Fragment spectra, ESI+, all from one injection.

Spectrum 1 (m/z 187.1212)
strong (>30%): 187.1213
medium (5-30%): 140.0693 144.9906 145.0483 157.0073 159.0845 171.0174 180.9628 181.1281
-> Ion formula probably C10H16N2Na+. Another ion of the same compound would help confirm this. Observed at 5.9 min.

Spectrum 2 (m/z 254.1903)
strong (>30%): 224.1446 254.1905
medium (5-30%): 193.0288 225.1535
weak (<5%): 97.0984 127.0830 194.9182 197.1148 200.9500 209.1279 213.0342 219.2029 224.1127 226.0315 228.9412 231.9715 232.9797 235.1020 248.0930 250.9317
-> Ion formula probably C18H24N+. Observed at 5.4 min.

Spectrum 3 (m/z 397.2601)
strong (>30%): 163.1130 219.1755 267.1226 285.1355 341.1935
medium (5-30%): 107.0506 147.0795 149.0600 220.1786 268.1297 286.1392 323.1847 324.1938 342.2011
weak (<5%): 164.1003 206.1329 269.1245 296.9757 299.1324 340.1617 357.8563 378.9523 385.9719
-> [M+H]+ of C22H36O6; a weak lead is CC(C)(C)c1cc(CCC(=O)OCC(CO)(CO)CO)cc(C(C)(C)C)c1O or something close to it. Likely class: Fatty Acyls. Observed at 7.0 min.
Chance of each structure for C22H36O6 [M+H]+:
  CC(C)(C)c1cc(CCC(=O)OCC(CO)(CO)CO)cc(C(C)(C)C)c1O: 0.44
  not listed: 0.56
Peak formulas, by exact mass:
  107.0506 C7H7O+
  147.0795 C10H11O+
  149.0600 C9H9O2+
  163.1130 C11H15O+
  219.1755 C15H23O+
  267.1226 C14H19O5+
  285.1355 C14H21O6+
  323.1847 C18H27O5+ (loss of C4H10O)

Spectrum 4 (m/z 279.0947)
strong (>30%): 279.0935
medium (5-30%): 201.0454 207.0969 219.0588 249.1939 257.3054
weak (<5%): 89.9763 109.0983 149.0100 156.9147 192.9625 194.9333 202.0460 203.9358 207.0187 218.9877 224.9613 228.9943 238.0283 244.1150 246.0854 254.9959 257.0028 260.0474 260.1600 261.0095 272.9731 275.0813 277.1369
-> Ion formula probably C18H16OP+. Observed at 6.3 min.

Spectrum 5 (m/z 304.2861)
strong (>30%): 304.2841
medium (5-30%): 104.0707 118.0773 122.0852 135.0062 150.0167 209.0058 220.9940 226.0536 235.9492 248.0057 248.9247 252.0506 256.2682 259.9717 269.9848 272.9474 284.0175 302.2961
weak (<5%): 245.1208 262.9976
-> Ion formula probably C17H38NO3+. This scan alone may not settle the call. Observed at 7.0 min.

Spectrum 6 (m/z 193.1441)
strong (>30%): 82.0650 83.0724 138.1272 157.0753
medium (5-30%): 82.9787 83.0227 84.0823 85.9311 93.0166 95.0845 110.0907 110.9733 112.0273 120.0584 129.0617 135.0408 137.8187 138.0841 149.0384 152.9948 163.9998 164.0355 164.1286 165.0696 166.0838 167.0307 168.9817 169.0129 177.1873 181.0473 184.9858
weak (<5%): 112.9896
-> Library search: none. No formula scored well. By mass alone: 164.1286 C7H18NO3+, 82.0650 C5H8N+. Observed at 6.5 min.

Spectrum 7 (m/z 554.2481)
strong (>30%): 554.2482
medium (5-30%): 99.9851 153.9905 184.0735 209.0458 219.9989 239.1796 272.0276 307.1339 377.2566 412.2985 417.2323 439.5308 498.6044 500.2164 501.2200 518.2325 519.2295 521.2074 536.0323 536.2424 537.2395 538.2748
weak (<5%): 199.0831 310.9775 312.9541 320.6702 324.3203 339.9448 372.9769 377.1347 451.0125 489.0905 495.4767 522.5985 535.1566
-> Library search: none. No formula scored well. Mass differences fit 3 H2O to 500.2164. Observed at 5.7 min.

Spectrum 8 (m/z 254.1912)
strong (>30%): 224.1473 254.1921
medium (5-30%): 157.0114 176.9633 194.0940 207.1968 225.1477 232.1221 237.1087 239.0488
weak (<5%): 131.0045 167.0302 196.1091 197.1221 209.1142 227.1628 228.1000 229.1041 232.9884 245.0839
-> Ion formula probably C18H24N+. This scan alone may not settle the call. Observed at 5.3 min.

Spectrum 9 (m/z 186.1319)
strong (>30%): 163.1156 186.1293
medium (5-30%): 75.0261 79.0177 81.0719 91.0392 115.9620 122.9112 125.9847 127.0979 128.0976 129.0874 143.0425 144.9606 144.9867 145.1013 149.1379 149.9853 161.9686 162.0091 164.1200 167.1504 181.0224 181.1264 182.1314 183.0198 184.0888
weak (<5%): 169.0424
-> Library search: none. No formula scored well. Observed at 5.3 min.

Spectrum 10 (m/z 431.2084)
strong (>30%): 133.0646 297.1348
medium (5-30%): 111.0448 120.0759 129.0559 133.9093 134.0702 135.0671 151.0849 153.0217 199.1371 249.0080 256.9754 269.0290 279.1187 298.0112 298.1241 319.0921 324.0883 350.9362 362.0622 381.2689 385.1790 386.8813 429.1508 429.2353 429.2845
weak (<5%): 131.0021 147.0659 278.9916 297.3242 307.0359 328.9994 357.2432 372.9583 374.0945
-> Ion formula probably C24H31O7+. This scan alone may not settle the call. Observed at 6.9 min.
Peak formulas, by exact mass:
  111.0448 C6H7O2+
  129.0559 C6H9O3+
  133.0646 C9H9O+
  147.0659 C6H11O4+
  297.1348 C15H21O6+

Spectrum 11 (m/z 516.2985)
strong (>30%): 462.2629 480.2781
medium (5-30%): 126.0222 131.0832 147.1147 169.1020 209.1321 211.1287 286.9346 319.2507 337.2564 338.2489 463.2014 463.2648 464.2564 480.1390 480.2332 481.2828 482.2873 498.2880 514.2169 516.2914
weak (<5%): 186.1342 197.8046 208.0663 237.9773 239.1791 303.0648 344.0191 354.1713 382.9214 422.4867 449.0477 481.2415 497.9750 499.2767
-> Likely formula C26H45NO7S ([M+H]+, ion C26H46NO7S+). Observed at 5.7 min.
Chance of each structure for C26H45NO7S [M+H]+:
  taurohyocholic acid, CC(CCC(=O)NCCS(=O)(=O)O)C1CCC2C3C(O)C(O)C4CC(O)CCC4(C)C3CCC12C: 0.20
  CC(CCC(=O)NCCS(=O)(=O)O)C1CCC2C3CC(O)C4CC(O)CCC4(C)C3CC(O)C12C: 0.03
  not listed: 0.77
Peak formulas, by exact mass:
  126.0222 C2H8NO3S+
  169.1020 C13H13+
  209.1321 C16H17+
  239.1791 C18H23+
  338.2489 C23H32NO+
  464.2564 C26H40O5S+•
  480.2781 C26H42NO5S+ (loss of 2 H2O)
  498.2880 C26H44NO6S+ (loss of H2O)
  499.2767 C26H43O7S+ (loss of NH3)

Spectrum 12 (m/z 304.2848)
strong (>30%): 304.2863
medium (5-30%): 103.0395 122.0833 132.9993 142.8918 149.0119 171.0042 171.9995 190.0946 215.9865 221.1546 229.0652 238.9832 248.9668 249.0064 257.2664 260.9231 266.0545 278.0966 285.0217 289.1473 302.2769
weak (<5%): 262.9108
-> Ion formula probably C17H38NO3+. This scan alone may not settle the call. Observed at 7.0 min.

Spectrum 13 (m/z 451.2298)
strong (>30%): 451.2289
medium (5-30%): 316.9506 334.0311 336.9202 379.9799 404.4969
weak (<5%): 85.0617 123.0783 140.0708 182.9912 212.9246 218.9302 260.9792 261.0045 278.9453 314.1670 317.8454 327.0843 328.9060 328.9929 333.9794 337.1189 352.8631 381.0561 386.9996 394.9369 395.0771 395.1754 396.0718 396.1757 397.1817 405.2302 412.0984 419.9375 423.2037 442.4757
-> Ion formula probably C22H36NaO8+. Another ion of the same compound would help confirm this. Observed at 6.3 min.

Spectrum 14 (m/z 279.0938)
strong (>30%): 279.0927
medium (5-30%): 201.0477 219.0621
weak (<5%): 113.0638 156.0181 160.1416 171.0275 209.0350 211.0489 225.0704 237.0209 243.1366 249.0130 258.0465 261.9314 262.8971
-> [M+H]+ of C18H15OP; a weak lead is Triphenylphosphine oxide, O=P(c1ccccc1)(c1ccccc1)c1ccccc1 or something close to it. Observed at 6.3 min.

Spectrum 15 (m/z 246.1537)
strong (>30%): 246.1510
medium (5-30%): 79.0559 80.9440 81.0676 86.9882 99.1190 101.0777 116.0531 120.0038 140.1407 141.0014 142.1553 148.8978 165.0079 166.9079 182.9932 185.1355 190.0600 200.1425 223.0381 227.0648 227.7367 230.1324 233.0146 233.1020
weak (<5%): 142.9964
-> Ion formula probably C12H24NO2S+. This scan alone may not settle the call. Observed at 5.8 min.

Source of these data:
Organism or sample type: Mus musculus
MS platform: maXis
Preparation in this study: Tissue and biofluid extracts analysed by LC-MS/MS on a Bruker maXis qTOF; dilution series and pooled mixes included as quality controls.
Sample metadata: material: fetal liver
Study: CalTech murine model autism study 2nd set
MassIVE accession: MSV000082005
